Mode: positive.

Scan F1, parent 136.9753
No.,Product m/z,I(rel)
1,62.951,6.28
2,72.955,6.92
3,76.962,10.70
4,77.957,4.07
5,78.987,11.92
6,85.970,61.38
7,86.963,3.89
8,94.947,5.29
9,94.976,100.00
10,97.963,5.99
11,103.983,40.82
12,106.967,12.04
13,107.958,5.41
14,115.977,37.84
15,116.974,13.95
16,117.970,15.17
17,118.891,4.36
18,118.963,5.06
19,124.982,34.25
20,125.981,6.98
Reads as inorganic or metal-containing ion. Estimated probability 0.80. RT 26 s.

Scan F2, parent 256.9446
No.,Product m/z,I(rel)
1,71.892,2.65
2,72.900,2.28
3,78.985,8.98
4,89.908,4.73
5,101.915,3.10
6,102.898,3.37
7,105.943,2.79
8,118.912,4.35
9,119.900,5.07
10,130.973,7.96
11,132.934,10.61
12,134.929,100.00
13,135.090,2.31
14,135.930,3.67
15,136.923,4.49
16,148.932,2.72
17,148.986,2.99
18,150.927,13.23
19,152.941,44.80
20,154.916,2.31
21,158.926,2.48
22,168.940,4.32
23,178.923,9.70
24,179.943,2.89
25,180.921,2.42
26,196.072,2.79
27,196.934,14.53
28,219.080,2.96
Reads as inorganic or metal-containing ion. Estimated probability 0.80. RT 29 s.

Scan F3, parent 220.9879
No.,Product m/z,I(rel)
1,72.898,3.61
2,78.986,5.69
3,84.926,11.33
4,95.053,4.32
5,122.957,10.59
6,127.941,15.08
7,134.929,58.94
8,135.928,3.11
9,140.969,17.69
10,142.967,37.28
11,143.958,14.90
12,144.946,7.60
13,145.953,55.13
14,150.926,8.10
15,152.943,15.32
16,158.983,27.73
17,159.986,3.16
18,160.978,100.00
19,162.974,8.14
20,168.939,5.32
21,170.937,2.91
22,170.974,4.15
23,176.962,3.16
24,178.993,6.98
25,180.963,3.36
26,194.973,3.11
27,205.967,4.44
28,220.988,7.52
Reads as inorganic or metal-containing ion. Estimated probability 0.80. RT 31 s.

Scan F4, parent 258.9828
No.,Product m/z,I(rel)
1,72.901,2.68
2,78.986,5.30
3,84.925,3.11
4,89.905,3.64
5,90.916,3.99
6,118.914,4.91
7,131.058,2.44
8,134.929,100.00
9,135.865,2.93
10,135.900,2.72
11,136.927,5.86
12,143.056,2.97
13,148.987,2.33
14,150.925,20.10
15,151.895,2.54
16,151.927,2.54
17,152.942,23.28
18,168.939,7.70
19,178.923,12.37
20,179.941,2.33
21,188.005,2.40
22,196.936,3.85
Reads as inorganic or metal-containing ion. Estimated probability 0.80. RT 32 s.

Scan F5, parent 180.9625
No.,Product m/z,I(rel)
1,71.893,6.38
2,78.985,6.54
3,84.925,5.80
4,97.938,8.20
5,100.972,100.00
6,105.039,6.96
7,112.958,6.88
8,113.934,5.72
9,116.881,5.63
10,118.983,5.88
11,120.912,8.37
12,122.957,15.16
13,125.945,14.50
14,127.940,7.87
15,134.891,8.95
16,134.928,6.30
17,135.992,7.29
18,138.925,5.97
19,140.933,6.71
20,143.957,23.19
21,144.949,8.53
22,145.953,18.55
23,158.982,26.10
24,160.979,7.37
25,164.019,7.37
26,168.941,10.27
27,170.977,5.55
Reads as inorganic or metal-containing ion. Estimated probability 0.80. RT 35 s.

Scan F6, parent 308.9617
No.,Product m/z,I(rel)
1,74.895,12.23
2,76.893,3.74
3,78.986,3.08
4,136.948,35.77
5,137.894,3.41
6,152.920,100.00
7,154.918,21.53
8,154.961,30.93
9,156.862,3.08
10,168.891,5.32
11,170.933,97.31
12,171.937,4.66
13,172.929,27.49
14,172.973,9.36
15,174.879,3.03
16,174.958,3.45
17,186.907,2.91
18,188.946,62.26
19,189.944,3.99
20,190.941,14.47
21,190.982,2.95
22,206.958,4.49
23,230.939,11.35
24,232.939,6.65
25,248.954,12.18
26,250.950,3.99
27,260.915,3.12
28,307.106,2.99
Reads as inorganic or metal-containing ion. Estimated probability 0.80. RT 47 s.

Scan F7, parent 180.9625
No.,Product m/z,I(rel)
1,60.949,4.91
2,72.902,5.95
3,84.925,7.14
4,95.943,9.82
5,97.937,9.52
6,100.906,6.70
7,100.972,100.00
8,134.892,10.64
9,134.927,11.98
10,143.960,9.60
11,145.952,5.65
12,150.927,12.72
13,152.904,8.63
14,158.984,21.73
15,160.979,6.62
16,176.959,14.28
Reads as inorganic or metal-containing ion. Estimated probability 0.80. RT 77 s.

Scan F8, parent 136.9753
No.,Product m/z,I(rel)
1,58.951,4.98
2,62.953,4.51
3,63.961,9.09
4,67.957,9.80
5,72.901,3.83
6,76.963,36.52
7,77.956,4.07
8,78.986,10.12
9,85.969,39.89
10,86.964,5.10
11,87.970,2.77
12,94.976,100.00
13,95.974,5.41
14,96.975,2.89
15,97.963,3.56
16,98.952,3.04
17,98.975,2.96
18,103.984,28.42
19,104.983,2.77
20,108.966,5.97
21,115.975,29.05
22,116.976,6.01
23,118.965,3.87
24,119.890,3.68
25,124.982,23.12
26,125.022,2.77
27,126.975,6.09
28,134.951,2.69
Reads as inorganic or metal-containing ion. Estimated probability 0.80. RT 100 s.

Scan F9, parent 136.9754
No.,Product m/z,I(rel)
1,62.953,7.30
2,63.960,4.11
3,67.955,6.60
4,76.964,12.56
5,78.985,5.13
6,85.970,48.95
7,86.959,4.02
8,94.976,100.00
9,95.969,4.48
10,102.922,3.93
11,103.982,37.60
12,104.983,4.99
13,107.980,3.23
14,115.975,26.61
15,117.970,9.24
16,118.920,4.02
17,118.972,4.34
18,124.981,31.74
Reads as inorganic or metal-containing ion. Estimated probability 0.80. RT 136 s.

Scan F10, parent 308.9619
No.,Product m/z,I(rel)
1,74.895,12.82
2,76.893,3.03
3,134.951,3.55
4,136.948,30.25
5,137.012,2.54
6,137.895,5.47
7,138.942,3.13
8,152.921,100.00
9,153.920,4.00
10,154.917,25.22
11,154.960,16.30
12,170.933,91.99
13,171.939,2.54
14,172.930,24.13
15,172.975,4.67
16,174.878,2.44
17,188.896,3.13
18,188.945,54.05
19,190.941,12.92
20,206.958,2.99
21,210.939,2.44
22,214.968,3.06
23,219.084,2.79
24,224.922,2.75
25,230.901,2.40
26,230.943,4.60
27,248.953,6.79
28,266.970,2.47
Reads as inorganic or metal-containing ion. Estimated probability 0.80. RT 157 s.

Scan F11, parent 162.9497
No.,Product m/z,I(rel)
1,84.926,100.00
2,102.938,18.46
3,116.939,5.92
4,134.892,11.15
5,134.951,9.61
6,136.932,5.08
Reads as inorganic or metal-containing ion. Estimated probability 0.80. RT 170 s.

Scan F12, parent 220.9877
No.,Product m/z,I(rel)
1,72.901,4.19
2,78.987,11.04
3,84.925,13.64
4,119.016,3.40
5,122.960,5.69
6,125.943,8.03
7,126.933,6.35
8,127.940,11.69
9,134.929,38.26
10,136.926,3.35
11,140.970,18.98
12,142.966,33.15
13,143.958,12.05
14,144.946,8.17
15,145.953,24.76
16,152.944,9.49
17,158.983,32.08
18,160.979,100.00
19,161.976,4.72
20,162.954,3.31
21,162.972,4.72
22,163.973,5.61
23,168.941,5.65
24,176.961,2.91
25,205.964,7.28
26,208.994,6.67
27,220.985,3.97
Reads as inorganic or metal-containing ion. Estimated probability 0.80. RT 180 s.

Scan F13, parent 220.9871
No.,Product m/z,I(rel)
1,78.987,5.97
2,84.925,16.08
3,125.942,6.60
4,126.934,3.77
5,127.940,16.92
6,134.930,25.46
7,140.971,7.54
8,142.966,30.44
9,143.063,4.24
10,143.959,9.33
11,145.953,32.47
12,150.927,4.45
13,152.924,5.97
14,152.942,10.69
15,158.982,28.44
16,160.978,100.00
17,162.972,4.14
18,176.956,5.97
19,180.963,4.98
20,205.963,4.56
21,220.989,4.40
Reads as inorganic or metal-containing ion. Estimated probability 0.80. RT 229 s.

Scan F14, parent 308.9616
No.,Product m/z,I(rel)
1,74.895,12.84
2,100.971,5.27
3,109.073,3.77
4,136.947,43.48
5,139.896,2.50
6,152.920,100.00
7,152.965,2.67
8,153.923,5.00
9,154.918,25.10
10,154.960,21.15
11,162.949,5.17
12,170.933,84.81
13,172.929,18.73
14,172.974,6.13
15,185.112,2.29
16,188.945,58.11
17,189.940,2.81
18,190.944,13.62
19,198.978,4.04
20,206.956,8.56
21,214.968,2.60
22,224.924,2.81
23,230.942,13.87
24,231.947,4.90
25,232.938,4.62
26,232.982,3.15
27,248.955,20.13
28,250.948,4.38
Reads as inorganic or metal-containing ion. Estimated probability 0.80. RT 230 s.

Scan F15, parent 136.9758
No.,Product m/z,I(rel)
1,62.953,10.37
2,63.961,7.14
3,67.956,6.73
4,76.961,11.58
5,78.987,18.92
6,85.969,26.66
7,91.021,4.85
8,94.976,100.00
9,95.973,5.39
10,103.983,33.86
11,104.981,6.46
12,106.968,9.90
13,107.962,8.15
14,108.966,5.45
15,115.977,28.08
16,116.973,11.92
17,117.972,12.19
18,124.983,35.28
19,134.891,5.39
Reads as inorganic or metal-containing ion. Estimated probability 0.80. RT 232 s.

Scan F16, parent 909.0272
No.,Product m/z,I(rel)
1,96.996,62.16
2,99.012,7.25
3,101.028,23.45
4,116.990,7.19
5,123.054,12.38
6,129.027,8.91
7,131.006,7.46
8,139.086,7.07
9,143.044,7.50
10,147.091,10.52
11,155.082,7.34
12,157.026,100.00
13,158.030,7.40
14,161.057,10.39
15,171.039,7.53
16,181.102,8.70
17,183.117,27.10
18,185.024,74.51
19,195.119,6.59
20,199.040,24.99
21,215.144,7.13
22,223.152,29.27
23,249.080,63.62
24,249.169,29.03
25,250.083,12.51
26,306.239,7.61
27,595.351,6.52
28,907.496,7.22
No confident formula. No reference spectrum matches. RT 301 s.

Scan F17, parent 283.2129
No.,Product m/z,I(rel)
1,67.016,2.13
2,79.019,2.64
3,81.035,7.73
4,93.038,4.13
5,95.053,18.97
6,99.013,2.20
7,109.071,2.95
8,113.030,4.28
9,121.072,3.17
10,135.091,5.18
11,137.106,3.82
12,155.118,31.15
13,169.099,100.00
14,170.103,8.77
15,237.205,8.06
No confident formula. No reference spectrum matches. RT 314 s.

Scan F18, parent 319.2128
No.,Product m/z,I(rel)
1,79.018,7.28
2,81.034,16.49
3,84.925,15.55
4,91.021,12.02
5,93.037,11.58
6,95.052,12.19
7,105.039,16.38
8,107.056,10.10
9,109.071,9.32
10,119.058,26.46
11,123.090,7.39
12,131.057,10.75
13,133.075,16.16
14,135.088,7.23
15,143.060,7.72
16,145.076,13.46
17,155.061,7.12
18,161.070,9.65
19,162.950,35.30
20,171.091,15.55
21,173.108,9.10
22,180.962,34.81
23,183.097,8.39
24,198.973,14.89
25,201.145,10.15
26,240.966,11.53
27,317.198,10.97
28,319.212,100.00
No confident formula. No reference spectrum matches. RT 333 s.

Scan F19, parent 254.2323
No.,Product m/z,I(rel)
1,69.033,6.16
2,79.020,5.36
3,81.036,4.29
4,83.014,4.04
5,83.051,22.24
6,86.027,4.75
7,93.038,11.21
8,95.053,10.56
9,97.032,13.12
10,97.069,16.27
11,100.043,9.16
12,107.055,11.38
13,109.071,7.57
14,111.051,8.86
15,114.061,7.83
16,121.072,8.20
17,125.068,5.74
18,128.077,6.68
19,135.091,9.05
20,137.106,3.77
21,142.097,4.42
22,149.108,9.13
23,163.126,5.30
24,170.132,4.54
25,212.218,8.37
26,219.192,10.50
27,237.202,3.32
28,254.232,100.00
Losses from the precursor: NH3 to 237.202, H2O + NH3 to 219.192, C2H2O to 212.218. No confident formula. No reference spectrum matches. RT 337 s.

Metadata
Organism or sample type: Rivulariaceae (cyanobacteria)
Acquired on: maXis
Preparation in this study: Cyanobacteria extracts and SPE fractions; UltiMate 3000 UPLC, Kinetex 1.7 um C18 column (50x2.1 mm), maXis Impact HD Q-TOF, ESI.
Method: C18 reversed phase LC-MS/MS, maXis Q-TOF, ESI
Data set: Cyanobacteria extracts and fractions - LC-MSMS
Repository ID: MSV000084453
